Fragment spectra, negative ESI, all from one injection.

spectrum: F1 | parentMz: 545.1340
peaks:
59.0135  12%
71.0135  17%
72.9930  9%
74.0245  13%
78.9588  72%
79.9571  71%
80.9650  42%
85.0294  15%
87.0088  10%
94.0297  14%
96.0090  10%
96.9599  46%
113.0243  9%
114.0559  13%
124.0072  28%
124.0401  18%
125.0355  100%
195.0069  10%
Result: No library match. No formula scored well. By mass alone: 125.0355 C5H5N2O2-, 124.0401 C6H6NO2-, 71.0135 C3H3O2-. Elutes at 463 s. Energy setting: 77.

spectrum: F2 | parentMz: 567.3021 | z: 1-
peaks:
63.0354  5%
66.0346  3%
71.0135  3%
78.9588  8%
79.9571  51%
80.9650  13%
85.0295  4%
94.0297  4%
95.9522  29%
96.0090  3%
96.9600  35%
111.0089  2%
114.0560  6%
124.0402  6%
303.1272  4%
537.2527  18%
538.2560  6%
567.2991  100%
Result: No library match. No formula scored well. By mass alone: 124.0402 C6H6NO2-, 114.0560 C5H8NO2-, 94.0297 C5H4NO-. Elutes at 463 s. Energy setting: 77.

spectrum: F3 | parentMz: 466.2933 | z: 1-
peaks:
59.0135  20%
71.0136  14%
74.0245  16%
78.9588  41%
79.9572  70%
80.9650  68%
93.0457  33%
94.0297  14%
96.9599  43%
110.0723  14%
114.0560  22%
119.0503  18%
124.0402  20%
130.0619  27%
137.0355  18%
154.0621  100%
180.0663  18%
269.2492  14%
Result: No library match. No formula scored well. By mass alone: 154.0621 C6H8N3O2-, 114.0560 C5H8NO2-, 93.0457 C5H5N2-. Elutes at 462 s. Energy setting: 77.

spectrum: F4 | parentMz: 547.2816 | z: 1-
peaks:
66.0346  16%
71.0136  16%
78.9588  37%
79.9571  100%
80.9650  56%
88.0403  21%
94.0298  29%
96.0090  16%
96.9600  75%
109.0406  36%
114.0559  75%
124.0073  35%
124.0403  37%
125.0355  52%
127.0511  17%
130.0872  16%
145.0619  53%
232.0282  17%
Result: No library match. No formula scored well. By mass alone: 145.0619 C5H9N2O3-, 125.0355 C5H5N2O2-, 114.0559 C5H8NO2-. Elutes at 463 s. Energy setting: 77.

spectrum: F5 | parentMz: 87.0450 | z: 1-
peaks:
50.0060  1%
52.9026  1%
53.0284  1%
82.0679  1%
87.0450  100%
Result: Ion formula probably C4H7O2-. Elutes at 464 s. Energy setting: 77.

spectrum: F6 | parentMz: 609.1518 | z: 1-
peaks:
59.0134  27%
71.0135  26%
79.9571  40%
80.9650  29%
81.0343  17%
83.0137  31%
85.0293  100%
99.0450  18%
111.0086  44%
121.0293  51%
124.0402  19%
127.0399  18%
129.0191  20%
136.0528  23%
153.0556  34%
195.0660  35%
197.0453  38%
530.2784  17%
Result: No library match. No formula scored well. By mass alone: 153.0556 C8H9O3-, 111.0086 C5H3O3-, 85.0293 C4H5O2-. Elutes at 463 s. Energy setting: 77.

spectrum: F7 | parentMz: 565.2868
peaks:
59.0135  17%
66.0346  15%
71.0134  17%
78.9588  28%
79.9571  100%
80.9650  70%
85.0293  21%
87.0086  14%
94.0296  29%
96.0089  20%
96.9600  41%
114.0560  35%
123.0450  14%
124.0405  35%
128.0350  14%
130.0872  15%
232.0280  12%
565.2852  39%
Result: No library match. No formula scored well. By mass alone: 124.0405 C6H6NO2-, 114.0560 C5H8NO2-, 94.0296 C5H4NO-. The spectrum may be mixed. Elutes at 463 s. Energy setting: 77.

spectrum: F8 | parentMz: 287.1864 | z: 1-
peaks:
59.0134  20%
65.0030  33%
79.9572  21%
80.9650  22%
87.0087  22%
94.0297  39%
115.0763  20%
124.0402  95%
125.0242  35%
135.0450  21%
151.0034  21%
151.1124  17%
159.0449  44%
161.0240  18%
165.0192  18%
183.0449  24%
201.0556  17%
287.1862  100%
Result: Ion formula probably C15H27O5-. The spectrum may be mixed. Elutes at 465 s. Energy setting: 77.

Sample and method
Source given for the study: Mus musculus
Acquired on: Thermo Q Exactive Orbitrap
Sample: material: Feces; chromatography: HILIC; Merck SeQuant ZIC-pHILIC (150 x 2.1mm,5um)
Dataset: Human to mouse microbiota transfer model demonstrates disease-modifying effects of the short-chain fatty acid biotherapy modified microbiota
Repository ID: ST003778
